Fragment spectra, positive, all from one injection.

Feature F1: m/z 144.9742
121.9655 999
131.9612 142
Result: Reads as inorganic or metal-containing ion. (p = 0.80). RT 594 s.

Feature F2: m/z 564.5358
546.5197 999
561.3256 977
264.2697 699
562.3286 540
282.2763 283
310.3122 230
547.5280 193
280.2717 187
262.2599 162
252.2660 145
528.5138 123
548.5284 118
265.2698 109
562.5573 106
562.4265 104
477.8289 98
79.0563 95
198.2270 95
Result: Ion formula C36H70NO3+; adduct and structure open. A better scan would help confirm this. RT 596 s.

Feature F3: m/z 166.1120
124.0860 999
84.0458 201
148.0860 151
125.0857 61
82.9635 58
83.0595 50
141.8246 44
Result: No formula scored well. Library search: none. RT 606 s.

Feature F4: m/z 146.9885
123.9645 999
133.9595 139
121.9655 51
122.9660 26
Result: Reads as inorganic or metal-containing ion. (p = 0.80). RT 611 s.

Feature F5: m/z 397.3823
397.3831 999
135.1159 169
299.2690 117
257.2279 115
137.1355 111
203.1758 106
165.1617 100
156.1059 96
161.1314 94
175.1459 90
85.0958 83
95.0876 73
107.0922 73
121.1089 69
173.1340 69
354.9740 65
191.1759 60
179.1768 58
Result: Best ion formula, uncertain: C29H49+. RT 613 s.

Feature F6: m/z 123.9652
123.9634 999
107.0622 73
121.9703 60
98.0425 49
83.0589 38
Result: Reads as inorganic or metal-containing ion. A better scan would help confirm this. (p = 0.78). RT 615 s.

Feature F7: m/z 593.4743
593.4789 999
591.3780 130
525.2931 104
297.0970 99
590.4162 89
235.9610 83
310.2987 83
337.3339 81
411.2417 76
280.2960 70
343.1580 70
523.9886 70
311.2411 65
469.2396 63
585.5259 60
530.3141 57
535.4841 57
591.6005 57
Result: Best ion formula, uncertain: C36H65O6+. A better scan would help confirm this. RT 616 s.

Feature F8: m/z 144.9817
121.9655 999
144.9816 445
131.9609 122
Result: Reads as inorganic or metal-containing ion. (p = 0.80). RT 618 s.

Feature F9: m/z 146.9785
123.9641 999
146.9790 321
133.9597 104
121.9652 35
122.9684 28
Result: Reads as inorganic or metal-containing ion. (p = 0.80). RT 619 s.

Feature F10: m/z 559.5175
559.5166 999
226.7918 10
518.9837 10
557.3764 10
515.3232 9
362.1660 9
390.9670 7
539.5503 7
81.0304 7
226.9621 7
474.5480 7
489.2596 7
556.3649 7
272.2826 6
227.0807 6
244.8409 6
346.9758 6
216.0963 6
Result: Best ion formula, uncertain: C34H68N2NaO2+. Another ion of the same compound would help confirm this. RT 626 s.

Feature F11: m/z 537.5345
282.2790 999 C18H36NO+
537.5356 712 precursor
299.3043 228 C18H39N2O+
283.2827 164
281.2953 120 C18H37N2+
Result: [M+H]+ of C34H68N2O2; a weak lead is N-[2-(hexadecanoylamino)ethyl]hexadecanamide, CCCCCCCCCCCCCCCC(=O)NCCNC(=O)CCCCCCCCCCCCCCC or something close to it. Class: Fatty Acyls. (p = 0.68). RT 628 s.
Possible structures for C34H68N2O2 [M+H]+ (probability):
- N-[2-(hexadecanoylamino)ethyl]hexadecanamide, CCCCCCCCCCCCCCCC(=O)NCCNC(=O)CCCCCCCCCCCCCCC: 68%
- not listed: 32%

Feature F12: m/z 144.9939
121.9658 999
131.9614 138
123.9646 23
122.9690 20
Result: Reads as inorganic or metal-containing ion. (p = 0.80). RT 629 s.

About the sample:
Species: Homo sapiens
Mass spectrometer: maXis impact HD
Material: stool (fecal swab)
Extract: 90% ethanol-water
Method: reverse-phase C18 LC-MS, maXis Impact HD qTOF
Title: American Gut Phase 1 - Metabolomics
MassIVE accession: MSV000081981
